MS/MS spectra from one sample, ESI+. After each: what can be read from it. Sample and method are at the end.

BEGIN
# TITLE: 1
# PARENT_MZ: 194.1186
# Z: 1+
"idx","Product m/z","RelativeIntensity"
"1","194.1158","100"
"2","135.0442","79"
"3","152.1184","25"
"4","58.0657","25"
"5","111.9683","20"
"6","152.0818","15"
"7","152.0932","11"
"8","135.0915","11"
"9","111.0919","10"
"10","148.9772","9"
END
No confident match or formula. Elutes at 829 s.

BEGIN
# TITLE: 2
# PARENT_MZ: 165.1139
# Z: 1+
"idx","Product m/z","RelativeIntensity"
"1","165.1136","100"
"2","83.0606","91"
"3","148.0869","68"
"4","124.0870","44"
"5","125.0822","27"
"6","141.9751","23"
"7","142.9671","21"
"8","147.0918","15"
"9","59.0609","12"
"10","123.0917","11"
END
The ion at 83.0606 would be the monomer if this is a proton-bound dimer. Elutes at 830 s.

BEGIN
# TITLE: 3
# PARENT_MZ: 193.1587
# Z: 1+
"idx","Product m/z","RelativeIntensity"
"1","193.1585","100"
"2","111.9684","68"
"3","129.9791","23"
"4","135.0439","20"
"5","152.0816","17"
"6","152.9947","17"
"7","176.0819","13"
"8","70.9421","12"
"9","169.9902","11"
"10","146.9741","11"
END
Not annotated. Elutes at 832 s.

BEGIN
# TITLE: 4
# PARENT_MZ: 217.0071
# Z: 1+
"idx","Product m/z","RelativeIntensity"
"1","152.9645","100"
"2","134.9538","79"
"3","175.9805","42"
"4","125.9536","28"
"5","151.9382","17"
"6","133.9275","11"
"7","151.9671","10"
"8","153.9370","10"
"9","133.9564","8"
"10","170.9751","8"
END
Likely inorganic or metal-containing ion. Elutes at 843 s.

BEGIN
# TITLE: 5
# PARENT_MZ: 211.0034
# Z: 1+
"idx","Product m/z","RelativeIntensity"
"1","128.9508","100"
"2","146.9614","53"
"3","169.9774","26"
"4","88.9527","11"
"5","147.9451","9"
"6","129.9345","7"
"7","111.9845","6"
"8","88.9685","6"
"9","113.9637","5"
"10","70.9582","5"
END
Likely inorganic or metal-containing ion. Elutes at 853 s.

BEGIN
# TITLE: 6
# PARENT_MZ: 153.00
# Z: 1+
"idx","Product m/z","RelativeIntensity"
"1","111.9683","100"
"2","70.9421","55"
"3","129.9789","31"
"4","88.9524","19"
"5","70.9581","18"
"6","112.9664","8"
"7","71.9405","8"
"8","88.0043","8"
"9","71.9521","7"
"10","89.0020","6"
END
Likely inorganic or metal-containing ion. Elutes at 865 s.

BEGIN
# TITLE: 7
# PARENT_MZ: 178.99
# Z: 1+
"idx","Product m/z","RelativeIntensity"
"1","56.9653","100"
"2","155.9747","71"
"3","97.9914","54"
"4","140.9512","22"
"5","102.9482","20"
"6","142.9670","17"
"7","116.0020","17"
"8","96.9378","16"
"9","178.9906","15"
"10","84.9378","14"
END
Likely inorganic or metal-containing ion. Elutes at 880 s.

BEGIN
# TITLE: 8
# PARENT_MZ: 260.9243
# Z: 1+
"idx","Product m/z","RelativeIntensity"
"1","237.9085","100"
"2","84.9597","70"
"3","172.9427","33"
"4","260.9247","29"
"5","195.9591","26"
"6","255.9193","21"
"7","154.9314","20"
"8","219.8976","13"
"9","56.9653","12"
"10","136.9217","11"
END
Likely inorganic or metal-containing ion. Elutes at 887 s.

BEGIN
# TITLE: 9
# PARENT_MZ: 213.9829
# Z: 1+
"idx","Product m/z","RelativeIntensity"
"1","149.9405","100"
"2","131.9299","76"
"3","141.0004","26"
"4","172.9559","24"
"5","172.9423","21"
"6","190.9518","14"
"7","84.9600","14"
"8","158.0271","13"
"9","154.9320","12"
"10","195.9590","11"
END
Likely inorganic or metal-containing ion. Elutes at 911 s.

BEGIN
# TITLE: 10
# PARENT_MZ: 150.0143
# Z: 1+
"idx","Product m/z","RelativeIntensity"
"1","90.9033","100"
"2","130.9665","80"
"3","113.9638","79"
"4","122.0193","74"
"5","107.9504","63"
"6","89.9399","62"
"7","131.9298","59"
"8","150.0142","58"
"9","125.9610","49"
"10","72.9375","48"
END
Likely inorganic or metal-containing ion. Elutes at 923 s.

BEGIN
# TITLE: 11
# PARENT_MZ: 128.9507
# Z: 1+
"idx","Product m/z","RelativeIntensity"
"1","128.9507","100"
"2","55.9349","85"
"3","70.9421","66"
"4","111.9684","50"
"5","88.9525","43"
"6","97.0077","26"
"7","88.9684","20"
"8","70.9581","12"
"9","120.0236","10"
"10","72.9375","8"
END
Likely inorganic or metal-containing ion. Elutes at 923 s.

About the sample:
Mass spectrometer: Q Exactive
Run type: blank
Method: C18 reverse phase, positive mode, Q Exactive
Dataset: ONR Primary - plasma
MassIVE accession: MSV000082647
